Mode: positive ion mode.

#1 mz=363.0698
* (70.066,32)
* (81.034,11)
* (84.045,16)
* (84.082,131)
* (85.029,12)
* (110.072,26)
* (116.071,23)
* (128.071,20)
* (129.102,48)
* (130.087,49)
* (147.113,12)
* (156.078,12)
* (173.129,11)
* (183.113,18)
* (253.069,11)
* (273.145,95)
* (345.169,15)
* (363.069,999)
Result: Low-mass fragments fit 130.087 C6H12NO2+, 116.071 C5H10NO2+, 110.072 C5H8N3+, 84.082 C5H10N+, 70.066 C4H8N+. Possible markers: 110.072 (histidine immonium), 84.082 (lysine or pipecolate immonium), 70.066 (proline immonium). Retention 0.3 min.

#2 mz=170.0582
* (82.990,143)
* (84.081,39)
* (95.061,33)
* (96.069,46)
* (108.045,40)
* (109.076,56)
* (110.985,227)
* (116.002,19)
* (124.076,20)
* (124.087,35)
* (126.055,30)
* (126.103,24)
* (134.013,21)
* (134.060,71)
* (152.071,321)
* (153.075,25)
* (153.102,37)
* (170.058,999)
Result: Mass differences fit C3H9N to 110.985. Low-mass fragments fit 126.055 C6H8NO2+, 108.045 C6H6NO+, 95.061 C5H7N2+. Retention 0.3 min.

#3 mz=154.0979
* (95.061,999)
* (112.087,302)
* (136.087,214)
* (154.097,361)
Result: Mass differences fit H2O to 136.087, C2H2O to 112.087. Likely N-Acetylhistamine, CC(=O)NCCc1c[nH]cn1 (C7H11N3O, [M+H]+). Retention 0.3 min.
Ranked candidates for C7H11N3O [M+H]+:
  N-Acetylhistamine, CC(=O)NCCc1c[nH]cn1 0.88
  other 0.12

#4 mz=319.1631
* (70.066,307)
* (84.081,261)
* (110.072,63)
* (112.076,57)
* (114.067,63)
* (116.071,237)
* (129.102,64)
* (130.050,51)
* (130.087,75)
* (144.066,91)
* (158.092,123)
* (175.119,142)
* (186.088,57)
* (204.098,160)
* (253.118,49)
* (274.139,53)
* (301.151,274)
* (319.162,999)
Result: Low-mass fragments fit 158.092 C6H12N3O2+, 144.066 C6H10NO3+, 116.071 C5H10NO2+, 84.081 C5H10N+, 70.066 C4H8N+. Possible markers: 84.081 (lysine or pipecolate immonium), 70.066 (proline immonium). Retention 0.3 min.

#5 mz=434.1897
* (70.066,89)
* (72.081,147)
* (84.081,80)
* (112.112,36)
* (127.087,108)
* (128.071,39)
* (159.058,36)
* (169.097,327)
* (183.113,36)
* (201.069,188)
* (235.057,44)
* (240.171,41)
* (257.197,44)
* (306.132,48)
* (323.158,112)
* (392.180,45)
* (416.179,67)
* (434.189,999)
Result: Mass differences fit H2O to 416.179, C2H2O to 392.180. C17H32N5O4S2+; most likely C17H31N5O4S2 as [M+H]+. No structure assigned. Class: Carboxylic acids and derivatives. Retention 0.4 min.

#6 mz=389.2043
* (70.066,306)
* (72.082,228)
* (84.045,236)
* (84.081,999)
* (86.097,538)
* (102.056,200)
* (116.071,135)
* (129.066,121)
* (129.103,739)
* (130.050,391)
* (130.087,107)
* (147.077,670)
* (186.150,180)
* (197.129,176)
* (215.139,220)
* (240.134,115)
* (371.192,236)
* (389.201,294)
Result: [M+H]+ of C16H28N4O7; a weak lead is Gln-Leu-Glu, CC(C)CC(NC(=O)C(N)CCC(N)=O)C(=O)NC(CCC(=O)O)C(=O)O or something close to it. Class: Polypeptides. Retention 0.5 min.

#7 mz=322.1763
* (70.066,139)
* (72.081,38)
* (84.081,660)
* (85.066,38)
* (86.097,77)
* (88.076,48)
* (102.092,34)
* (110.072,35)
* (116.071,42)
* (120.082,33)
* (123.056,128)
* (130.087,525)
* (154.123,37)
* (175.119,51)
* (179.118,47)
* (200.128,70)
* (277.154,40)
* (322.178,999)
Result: Best ion formula, uncertain: C16H24N3O4+. The call may need more than this one scan. Retention 0.5 min.

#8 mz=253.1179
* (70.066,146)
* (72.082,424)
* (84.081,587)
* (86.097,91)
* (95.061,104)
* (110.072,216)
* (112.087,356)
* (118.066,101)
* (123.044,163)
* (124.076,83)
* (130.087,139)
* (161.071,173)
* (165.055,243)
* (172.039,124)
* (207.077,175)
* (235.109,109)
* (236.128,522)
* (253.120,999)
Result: Mass differences fit C2H6O to 207.077, C5H7NO3 to 124.076. Best ion formula, uncertain: C12H17N2O4+. Retention 0.5 min.
Ranked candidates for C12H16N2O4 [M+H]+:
  CC(N)C(=O)NC(Cc1ccc(O)cc1)C(=O)O 0.08
  H-Beta-Ala-Tyr-OH, NCCC(=O)NC(Cc1ccc(O)cc1)C(=O)O 0.04
  other 0.88

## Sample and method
Organism or sample type: Homo sapiens
MS platform: Q Exactive
Study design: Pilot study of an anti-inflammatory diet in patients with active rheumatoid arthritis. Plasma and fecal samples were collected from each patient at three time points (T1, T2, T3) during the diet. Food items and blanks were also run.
Extract: methanol-water (1:1)
Treatment: anti-inflammatory diet
Clinical group: rheumatoid arthritis
Material: feces
Time: visit T1
Method: C18 reverse phase, ESI positive, Q Exactive
Data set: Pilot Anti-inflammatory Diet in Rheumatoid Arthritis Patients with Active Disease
Tags: rheumatoid arthritis, diet
